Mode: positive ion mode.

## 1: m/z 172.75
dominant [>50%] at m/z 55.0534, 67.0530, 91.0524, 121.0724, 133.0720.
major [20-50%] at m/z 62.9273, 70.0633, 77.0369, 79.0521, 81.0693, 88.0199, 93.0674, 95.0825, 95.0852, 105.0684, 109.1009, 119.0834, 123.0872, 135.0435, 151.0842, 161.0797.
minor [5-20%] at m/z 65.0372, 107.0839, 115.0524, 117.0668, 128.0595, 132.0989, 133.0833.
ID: Unassigned. RT = 572 s

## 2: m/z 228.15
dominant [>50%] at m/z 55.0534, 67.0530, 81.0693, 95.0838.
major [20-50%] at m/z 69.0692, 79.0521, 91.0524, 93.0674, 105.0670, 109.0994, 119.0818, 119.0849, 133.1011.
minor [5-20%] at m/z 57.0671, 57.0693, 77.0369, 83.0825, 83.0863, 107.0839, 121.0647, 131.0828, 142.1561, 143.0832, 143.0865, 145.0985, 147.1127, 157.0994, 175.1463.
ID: By mass alone: 133.1011 C10H13+. RT = 572 s

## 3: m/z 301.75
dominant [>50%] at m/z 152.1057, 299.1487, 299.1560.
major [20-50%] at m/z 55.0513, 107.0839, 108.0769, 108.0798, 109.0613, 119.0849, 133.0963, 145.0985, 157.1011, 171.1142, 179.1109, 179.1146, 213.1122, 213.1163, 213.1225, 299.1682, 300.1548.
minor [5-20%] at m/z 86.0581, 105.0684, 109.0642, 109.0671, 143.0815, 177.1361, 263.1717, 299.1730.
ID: No confident match or formula. RT = 572 s

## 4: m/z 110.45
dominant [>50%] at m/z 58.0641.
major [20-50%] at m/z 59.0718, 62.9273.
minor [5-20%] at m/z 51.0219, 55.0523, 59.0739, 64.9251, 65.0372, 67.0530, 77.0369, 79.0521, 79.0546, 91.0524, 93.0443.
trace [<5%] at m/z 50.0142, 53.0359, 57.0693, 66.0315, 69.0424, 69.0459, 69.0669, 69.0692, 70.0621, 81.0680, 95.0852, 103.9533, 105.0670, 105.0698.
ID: No confident match or formula. RT = 573 s

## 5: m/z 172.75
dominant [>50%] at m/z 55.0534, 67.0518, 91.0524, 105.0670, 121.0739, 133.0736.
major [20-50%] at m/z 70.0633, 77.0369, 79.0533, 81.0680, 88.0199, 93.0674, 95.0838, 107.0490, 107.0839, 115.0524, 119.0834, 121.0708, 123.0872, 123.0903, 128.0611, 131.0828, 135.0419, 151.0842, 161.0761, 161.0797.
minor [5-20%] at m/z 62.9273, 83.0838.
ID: No annotation. RT = 573 s

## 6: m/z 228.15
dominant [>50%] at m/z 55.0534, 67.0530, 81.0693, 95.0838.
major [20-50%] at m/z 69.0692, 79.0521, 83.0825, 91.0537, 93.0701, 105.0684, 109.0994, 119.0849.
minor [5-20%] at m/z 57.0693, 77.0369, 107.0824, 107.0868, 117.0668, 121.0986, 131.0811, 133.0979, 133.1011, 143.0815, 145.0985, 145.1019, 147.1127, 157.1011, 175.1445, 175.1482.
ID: By mass alone: 157.1011 C12H13+, 133.1011 C10H13+, 93.0701 C7H9+. RT = 573 s

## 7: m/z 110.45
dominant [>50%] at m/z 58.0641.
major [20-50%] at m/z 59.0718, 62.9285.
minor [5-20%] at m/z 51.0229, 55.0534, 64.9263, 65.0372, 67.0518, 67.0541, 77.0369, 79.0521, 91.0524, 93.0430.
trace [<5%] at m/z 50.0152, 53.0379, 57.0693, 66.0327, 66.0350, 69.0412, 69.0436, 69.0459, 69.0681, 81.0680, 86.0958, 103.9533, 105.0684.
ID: No confident match or formula. RT = 573 s

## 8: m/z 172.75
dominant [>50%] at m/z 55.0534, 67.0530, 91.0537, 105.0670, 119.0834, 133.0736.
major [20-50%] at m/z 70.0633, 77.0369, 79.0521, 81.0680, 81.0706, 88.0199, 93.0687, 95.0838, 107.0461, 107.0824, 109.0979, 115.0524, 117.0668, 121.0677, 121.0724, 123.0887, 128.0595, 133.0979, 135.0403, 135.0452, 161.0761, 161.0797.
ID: Not annotated. RT = 573 s

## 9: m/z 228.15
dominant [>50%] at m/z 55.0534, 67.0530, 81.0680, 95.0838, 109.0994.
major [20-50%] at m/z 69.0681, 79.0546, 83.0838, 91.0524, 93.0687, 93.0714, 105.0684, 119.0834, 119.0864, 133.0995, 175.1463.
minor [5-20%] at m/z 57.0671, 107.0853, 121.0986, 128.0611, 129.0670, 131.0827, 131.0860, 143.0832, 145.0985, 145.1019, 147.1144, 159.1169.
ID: By mass alone: 159.1169 C12H15+, 131.0860 C10H11+, 107.0853 C8H11+, 79.0546 C6H7+. RT = 573 s

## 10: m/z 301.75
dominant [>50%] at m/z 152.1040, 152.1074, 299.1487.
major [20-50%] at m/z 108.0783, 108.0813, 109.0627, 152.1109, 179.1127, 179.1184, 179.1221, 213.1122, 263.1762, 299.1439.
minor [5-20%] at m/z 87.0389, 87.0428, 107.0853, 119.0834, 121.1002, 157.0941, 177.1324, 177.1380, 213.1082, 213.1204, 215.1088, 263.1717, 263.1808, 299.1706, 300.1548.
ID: Not annotated. RT = 574 s

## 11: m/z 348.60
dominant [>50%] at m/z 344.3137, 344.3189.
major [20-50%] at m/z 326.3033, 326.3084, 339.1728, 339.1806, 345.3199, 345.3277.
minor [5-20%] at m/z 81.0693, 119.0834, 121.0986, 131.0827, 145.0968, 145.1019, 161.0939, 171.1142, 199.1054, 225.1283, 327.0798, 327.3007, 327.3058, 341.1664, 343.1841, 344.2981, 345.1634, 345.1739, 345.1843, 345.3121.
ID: By mass alone: 145.0968 C6H13N2O2+. RT = 574 s

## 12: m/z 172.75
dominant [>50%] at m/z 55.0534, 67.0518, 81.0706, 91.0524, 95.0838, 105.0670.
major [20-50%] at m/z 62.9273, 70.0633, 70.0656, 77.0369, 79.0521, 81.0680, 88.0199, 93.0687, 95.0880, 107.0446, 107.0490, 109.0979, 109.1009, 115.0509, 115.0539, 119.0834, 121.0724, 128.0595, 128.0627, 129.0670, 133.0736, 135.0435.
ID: No annotation. RT = 574 s

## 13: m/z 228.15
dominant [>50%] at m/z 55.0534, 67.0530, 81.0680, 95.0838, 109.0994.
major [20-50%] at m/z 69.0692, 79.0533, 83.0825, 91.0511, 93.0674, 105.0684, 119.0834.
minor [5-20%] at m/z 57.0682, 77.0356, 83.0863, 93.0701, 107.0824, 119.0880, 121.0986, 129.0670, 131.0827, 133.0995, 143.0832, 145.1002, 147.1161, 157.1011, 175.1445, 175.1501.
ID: By mass alone: 157.1011 C12H13+, 93.0701 C7H9+. RT = 574 s

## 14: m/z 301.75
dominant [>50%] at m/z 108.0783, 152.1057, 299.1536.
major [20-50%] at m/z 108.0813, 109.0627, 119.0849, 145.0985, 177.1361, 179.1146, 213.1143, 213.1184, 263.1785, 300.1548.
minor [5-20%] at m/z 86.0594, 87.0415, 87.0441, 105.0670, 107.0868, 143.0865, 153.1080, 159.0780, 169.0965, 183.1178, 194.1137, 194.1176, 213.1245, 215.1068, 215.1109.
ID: By mass alone: 87.0441 C4H7O2+. RT = 574 s

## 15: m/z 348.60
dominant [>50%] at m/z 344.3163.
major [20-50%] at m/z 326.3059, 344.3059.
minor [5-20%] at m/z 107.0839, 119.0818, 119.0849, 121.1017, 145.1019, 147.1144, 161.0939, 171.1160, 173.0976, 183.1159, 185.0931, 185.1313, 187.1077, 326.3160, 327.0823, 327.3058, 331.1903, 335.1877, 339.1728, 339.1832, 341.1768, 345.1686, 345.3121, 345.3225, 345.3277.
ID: By mass alone: 121.1017 C9H13+, 119.0818 C4H11N2O2+. RT = 574 s

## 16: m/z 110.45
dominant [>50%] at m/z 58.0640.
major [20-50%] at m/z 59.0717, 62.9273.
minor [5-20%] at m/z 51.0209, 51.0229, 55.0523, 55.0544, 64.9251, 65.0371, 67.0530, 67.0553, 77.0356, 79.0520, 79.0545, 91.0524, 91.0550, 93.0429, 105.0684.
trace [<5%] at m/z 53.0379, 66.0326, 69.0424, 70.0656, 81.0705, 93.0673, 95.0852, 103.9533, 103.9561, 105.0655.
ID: Unknown. RT = 575 s

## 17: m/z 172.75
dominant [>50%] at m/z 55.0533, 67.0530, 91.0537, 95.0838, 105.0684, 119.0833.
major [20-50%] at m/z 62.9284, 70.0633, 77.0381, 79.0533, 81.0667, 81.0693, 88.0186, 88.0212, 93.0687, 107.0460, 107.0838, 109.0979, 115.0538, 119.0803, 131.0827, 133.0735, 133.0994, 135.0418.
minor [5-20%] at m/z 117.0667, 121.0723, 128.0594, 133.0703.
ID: Unknown. RT = 575 s

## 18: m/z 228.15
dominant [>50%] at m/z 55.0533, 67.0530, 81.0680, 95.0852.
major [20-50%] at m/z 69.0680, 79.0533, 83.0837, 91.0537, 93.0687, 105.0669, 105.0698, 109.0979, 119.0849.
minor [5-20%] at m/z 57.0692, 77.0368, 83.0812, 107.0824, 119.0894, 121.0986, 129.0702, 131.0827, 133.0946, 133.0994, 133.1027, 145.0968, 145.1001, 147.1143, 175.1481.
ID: By mass alone: 129.0702 C10H9+, 105.0698 C8H9+, 95.0852 C7H11+. RT = 575 s

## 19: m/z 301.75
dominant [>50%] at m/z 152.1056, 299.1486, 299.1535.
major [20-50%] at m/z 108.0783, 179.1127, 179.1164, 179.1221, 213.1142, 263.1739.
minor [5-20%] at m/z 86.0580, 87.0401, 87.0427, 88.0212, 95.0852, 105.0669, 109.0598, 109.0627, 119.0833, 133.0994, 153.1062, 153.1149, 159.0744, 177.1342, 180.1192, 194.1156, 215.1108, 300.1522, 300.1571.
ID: By mass alone: 95.0852 C7H11+. RT = 575 s

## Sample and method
Species named by the depositors: Water
Study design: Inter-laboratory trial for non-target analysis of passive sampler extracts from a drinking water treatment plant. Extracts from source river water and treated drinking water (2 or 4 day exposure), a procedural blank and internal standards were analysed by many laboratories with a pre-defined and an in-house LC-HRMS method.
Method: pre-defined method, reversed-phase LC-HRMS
Material: drinking water passive sampler extract
